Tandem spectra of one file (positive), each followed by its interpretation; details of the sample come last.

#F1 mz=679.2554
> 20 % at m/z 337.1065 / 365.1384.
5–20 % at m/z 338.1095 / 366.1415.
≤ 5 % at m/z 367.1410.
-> Candidate ion formulas, none certain: C28H43N2O17+ (100% of fragment height). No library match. Retention time: 268 s.

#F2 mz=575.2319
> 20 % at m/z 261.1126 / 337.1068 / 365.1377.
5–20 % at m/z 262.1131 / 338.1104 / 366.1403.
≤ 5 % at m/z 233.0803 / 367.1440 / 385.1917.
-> Ion formula probably C31H36NaO9+. This scan alone may not settle the call. Retention time: 269 s.

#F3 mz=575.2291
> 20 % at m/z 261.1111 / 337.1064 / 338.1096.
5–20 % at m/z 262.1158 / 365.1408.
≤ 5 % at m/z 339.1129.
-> Ion formula probably C31H36NaO9+. Retention time: 271 s.

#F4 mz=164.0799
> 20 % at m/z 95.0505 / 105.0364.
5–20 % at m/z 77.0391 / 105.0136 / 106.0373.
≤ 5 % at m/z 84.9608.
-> Ion formula probably C10H11O2+. What was isolated is the M+1 isotope of that ion. Retention time: 275 s.

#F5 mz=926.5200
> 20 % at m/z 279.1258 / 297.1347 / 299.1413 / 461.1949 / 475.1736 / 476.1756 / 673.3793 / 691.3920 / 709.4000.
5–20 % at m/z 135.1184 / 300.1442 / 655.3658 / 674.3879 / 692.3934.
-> [M+H]+ of C47H75NO17; probably Nystatin, CC1C=CC=CCCC=CC=CC=CC=CC(OC2OC(C)C(O)C(N)C2O)CC2OC(O)(CC(O)C(O)CCC(O)CC(O)CC(O)CC(=O)OC(C)C(C)C1O)CC(O)C2C(=O)O or a near isomer. Retention time: 285 s.
Fragment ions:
709.4000 = C34H61O15+
692.3934 = C33H58NO14+
691.3920 = C34H59O14+
674.3879 = C37H56NO10+
673.3793 = C34H57O13+
655.3658 = C34H55O12+
299.1413 = C22H19O+
297.1347 = C15H21O6+
279.1258 = C15H19O5+
135.1184 = C10H15+
Candidates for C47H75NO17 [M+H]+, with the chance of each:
0.38 Nystatin, CC1C=CC=CCCC=CC=CC=CC=CC(OC2OC(C)C(O)C(N)C2O)CC2OC(O)(CC(O)C(O)CCC(O)CC(O)CC(O)CC(=O)OC(C)C(C)C1O)CC(O)C2C(=O)O
0.07 Amphotericin A, CC1C=CC=CCCC=CC=CC=CC=CC(OC2OC(C)C(O)C(N)C2O)CC2OC(O)(CC(O)CC(O)C(O)CCC(O)CC(O)CC(=O)OC(C)C(C)C1O)CC(O)C2C(=O)O
0.05 CC1C=CC=CC=CC=CC=CC=CC=CC(OC2OC(C)C(O)C(N)C2O)CC2OC(O)(CC(O)CC(O)C(O)CCC(O)CC(O)CC(=O)OC(C)C(C)C1O)C(O)C(O)C2CO
0.04 CC1C=CC=CCC=CC=CC=CC=CCC(OC2OC(C)C(O)C(N)C2O)CC2OC(O)(CC(O)C(O)CCC(O)CC(O)CC(O)CC(=O)OC(C)C(C)C1O)CC(O)C2C(=O)O
0.04 CC1C=CC=CC=CC=CC=CC=CCCC(OC2OC(C)C(O)C(N)C2O)CC2OC(O)(CC(O)CC(O)C(O)CCC(O)CC(O)CC(=O)OC(C)C(C)C1O)CC(O)C2C(=O)O
0.42 not listed

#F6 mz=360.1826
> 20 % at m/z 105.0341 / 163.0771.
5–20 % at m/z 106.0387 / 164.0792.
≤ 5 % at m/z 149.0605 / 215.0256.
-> Tentatively Di(propylene glycol) dibenzoate, CC(COCC(C)OC(=O)c1ccccc1)OC(=O)c1ccccc1 (C20H22O5, [M+NH4]+). Class: Benzene and substituted derivatives. Retention time: 293 s.
Fragment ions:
163.0771 = C10H11O2+
149.0605 = C9H9O2+
105.0341 = C7H5O+
Candidates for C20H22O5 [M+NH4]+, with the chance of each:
0.63 Di(propylene glycol) dibenzoate, CC(COCC(C)OC(=O)c1ccccc1)OC(=O)c1ccccc1
0.14 2-(2-benzoyloxypropoxy)propyl benzoate, CC(COC(=O)c1ccccc1)OCC(C)OC(=O)c1ccccc1
0.06 2-(1-benzoyloxypropan-2-yloxy)propyl benzoate, CC(COC(=O)c1ccccc1)OC(C)COC(=O)c1ccccc1
0.04 3-(3-benzoyloxypropoxy)propyl benzoate, O=C(OCCCOCCCOC(=O)c1ccccc1)c1ccccc1
0.13 not listed

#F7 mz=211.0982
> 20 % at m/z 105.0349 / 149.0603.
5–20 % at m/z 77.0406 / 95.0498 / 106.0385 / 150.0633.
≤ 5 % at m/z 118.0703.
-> Likely 2-(2-Hydroxyethoxy)ethyl benzoate, O=C(OCCOCCO)c1ccccc1 (C11H14O4, [M+H]+). Retention time: 294 s.
Fragment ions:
149.0603 = C9H9O2+ (*CCOC(=O)c1ccccc1)
105.0349 = C7H5O+ benzoyl
95.0498 = C6H7O+
77.0406 = C6H5+ phenyl
Candidates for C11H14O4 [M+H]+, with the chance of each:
0.75 2-(2-Hydroxyethoxy)ethyl benzoate, O=C(OCCOCCO)c1ccccc1
0.25 not listed

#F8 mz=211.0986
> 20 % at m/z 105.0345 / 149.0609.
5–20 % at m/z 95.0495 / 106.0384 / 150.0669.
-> Likely 2-(2-Hydroxyethoxy)ethyl benzoate, O=C(OCCOCCO)c1ccccc1 (C11H14O4, [M+H]+). Class: Benzene and substituted derivatives. Retention time: 308 s.
Fragment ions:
149.0609 = C9H9O2+ (*CCOC(=O)c1ccccc1)
105.0345 = C7H5O+ benzoyl
95.0495 = C6H7O+
Candidates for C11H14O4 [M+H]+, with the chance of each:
0.76 2-(2-Hydroxyethoxy)ethyl benzoate, O=C(OCCOCCO)c1ccccc1
0.24 not listed

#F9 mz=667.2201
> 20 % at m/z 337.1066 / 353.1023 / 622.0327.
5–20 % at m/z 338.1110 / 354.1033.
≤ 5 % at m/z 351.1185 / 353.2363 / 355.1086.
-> Candidate ion formulas, none certain: C29H40NaO16+ (86% of fragment height). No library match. Retention time: 311 s.

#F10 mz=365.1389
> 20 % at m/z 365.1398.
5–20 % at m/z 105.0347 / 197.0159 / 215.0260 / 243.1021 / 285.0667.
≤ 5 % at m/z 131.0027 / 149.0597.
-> Ion formula probably C20H22NaO5+. This scan alone may not settle the call. Retention time: 314 s.

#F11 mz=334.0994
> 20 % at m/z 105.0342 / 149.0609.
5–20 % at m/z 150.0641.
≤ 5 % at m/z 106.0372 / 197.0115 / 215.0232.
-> Formula: undetermined. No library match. Retention time: 317 s.

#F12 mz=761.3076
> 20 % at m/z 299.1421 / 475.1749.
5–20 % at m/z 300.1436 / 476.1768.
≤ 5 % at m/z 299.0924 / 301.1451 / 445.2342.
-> Ion formula probably C39H45N4O12+. Retention time: 324 s.
Candidates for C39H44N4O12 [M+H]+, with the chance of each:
0.30 Bilirubin glucuronide, C=CC1=C(C)C(=Cc2[nH]c(Cc3[nH]c(C=C4NC(=O)C(C)=C4C=C)c(C)c3CCC(=O)O)c(CCC(=O)OC3OC(C(=O)O)C(O)C(O)C3O)c2C)NC1=O
0.12 mono(glucosyluronic acid)bilirubin, C=CC1=C(C)C(=Cc2[nH]c(Cc3[nH]c(C=C4NC(=O)C(C)=C4C=C)c(C)c3CCC(=O)OC3OC(C(=O)O)C(O)C(O)C3O)c(CCC(=O)O)c2C)NC1=O
0.08 C=CC1=C(C)C(=Cc2[nH]c(Cc3[nH]c(C=C4NC(=O)C(C)=C4C=C)c(C)c3CCC(=O)O)c(CCC(=O)OC3C(O)OC(C(=O)O)C(O)C3O)c2C)NC1=O
0.50 not listed

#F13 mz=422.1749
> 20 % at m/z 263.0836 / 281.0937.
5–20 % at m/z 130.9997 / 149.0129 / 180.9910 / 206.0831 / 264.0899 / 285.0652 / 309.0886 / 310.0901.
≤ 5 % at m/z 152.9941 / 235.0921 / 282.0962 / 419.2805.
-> Likely formula C23H23N3O5 ([M+H]+, ion C23H24N3O5+). Retention time: 327 s.
Fragment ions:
206.0831 = C11H12NO3+
130.9997 = C4H3O5+
Candidates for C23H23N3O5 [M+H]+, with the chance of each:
0.11 CC(C)CC(NC(=O)c1cc2c([nH]c3ccccc32)c(-c2ccc(CO)o2)n1)C(=O)O (in silico)
0.08 CCC(C)C(NC(=O)c1cc2c([nH]c3ccccc32)c(-c2ccc(CO)o2)n1)C(=O)O (in silico)
0.81 not listed

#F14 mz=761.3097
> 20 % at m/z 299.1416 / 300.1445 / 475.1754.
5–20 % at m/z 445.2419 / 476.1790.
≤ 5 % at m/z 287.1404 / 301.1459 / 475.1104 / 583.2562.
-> Tentatively Bilirubin glucuronide, C=CC1=C(C)C(=Cc2[nH]c(Cc3[nH]c(C=C4NC(=O)C(C)=C4C=C)c(C)c3CCC(=O)O)c(CCC(=O)OC3OC(C(=O)O)C(O)C(O)C3O)c2C)NC1=O or a related isomer (C39H44N4O12, [M+H]+). Class: Tetrapyrroles and derivatives. Retention time: 330 s.
Candidates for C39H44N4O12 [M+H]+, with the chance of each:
0.23 Bilirubin glucuronide, C=CC1=C(C)C(=Cc2[nH]c(Cc3[nH]c(C=C4NC(=O)C(C)=C4C=C)c(C)c3CCC(=O)O)c(CCC(=O)OC3OC(C(=O)O)C(O)C(O)C3O)c2C)NC1=O
0.21 mono(glucosyluronic acid)bilirubin, C=CC1=C(C)C(=Cc2[nH]c(Cc3[nH]c(C=C4NC(=O)C(C)=C4C=C)c(C)c3CCC(=O)OC3OC(C(=O)O)C(O)C(O)C3O)c(CCC(=O)O)c2C)NC1=O
0.03 C=CC1=C(C)C(=Cc2[nH]c(Cc3[nH]c(C=C4NC(=O)C(C)=C4C=C)c(C)c3CCC(=O)O)c(CCC(=O)OC3C(O)C(O)OC(C(=O)O)C3O)c2C)NC1=O
0.03 C=CC1=C(C)C(=Cc2[nH]c(Cc3[nH]c(C=C4NC(=O)C(C)=C4C=C)c(C)c3CCC(=O)O)c(CCC(=O)OC3C(O)OC(C(=O)O)C(O)C3O)c2C)NC1=O
0.50 not listed

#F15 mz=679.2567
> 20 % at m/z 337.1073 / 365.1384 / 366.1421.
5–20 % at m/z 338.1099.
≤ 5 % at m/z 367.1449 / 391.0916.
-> Candidate ion formulas, none certain: C31H44NaO15+ (100% of fragment height). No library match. Retention time: 331 s.

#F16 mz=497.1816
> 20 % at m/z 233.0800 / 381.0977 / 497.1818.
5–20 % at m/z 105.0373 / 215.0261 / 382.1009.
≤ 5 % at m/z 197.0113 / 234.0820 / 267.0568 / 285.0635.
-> Likely formula C25H30O9 ([M+Na]+, ion C25H30NaO9+). Class: Benzene and substituted derivatives. This scan alone may not settle the call. Retention time: 341 s.
Fragment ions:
497.1818 = C25H30NaO9+ (precursor)
381.0977 = C19H18NaO7+
285.0635 = C12H13O8+

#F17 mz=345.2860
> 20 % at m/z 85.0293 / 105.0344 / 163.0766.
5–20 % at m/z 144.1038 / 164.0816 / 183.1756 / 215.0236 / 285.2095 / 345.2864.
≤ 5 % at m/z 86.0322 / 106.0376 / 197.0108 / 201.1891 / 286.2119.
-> Ion formula probably C19H38NO4+. What was isolated is the M+1 isotope of that ion. Retention time: 341 s.

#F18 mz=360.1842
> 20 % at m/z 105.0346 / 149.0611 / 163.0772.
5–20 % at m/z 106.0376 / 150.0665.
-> Ion formula probably C20H26NO5+. Retention time: 362 s.
Fragment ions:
163.0772 = C10H11O2+
149.0611 = C9H9O2+
105.0346 = C7H5O+

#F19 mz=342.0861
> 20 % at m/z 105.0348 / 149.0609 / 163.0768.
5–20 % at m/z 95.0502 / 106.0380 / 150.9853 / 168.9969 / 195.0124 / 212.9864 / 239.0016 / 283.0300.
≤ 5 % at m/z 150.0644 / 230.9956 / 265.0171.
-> Candidate ion formulas, none certain: C10H21N3O6PS+ (100% of fragment height); C11H21ClN3O5S+ (100% of fragment height). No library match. Retention time: 363 s.

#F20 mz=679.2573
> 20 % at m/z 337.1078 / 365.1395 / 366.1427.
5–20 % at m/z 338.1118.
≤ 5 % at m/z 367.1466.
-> Candidate ion formulas, none certain: C33H43O15+ (100% of fragment height). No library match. Retention time: 366 s.

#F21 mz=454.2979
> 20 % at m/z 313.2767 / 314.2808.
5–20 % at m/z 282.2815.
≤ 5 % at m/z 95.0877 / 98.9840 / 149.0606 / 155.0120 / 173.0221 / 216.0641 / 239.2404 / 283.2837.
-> Probably LPE 16:0, C21H44NO7P, as [M+H]+. Retention time: 390 s.
Fragment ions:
313.2767 = C19H37O3+
282.2815 = C18H36NO+

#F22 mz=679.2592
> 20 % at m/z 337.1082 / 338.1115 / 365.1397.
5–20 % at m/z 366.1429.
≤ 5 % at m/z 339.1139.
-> Candidate ion formulas, none certain: C33H43O15+ (100% of fragment height); C31H44NaO15+ (100% of fragment height). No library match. Retention time: 397 s.

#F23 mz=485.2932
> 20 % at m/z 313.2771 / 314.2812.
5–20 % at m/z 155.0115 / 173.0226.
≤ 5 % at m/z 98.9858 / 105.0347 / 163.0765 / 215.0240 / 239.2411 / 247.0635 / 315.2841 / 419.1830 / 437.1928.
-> A weak lead: LPG 16:0, C22H45O9P, [M+H]+. This scan alone may not settle the call. Retention time: 403 s.
Fragment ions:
313.2771 = C19H37O3+
98.9858 = H4O4P+

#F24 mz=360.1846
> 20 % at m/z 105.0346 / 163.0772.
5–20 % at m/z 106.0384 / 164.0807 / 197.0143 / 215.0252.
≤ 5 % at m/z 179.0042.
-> Tentatively Di(propylene glycol) dibenzoate, CC(COCC(C)OC(=O)c1ccccc1)OC(=O)c1ccccc1 (C20H22O5, [M+NH4]+). Class: Benzene and substituted derivatives. Retention time: 407 s.
Fragment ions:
163.0772 = C10H11O2+
105.0346 = C7H5O+
Candidates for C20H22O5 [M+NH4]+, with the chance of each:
0.62 Di(propylene glycol) dibenzoate, CC(COCC(C)OC(=O)c1ccccc1)OC(=O)c1ccccc1
0.14 2-(2-benzoyloxypropoxy)propyl benzoate, CC(COC(=O)c1ccccc1)OCC(C)OC(=O)c1ccccc1
0.06 2-(1-benzoyloxypropan-2-yloxy)propyl benzoate, CC(COC(=O)c1ccccc1)OC(C)COC(=O)c1ccccc1
0.04 3-(3-benzoyloxypropoxy)propyl benzoate, O=C(OCCCOCCCOC(=O)c1ccccc1)c1ccccc1
0.14 not listed

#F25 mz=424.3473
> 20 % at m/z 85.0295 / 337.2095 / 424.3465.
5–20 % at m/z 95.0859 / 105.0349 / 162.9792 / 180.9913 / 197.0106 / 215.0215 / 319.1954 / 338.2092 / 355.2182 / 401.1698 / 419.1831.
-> The ion is C25H46NO4+. Retention time: 412 s.

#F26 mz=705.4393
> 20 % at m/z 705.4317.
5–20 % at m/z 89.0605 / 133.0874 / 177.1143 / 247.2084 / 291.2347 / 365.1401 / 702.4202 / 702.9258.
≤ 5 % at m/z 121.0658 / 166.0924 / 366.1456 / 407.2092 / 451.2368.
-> Low-mass fragments fit 89.0605 C4H9O2+. Commonly read as 89.0605 (polyethylene glycol unit), though other structures fit. Formula: undetermined. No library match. Retention time: 417 s.

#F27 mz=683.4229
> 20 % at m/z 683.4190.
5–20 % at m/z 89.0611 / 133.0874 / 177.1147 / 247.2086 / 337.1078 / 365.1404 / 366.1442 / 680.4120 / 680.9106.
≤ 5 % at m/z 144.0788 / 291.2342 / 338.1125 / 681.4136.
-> Low-mass fragments fit 89.0611 C4H9O2+. Commonly read as 89.0611 (polyethylene glycol unit), though other structures fit. Formula: undetermined. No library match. Retention time: 418 s.

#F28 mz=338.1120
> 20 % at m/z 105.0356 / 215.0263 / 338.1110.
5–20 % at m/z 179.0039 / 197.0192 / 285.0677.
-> Ion formula probably C18H18NaO5+. What was isolated is the M+1 isotope of that ion. Retention time: 423 s.

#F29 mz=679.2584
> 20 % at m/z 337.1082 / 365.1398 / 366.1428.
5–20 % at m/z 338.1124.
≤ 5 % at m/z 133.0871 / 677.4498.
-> Candidate ion formulas, none certain: C33H43O15+ (95% of fragment height); C31H44NaO15+ (95% of fragment height). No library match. Retention time: 428 s.

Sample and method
Species: Homo sapiens
MS platform: maXis
Preparation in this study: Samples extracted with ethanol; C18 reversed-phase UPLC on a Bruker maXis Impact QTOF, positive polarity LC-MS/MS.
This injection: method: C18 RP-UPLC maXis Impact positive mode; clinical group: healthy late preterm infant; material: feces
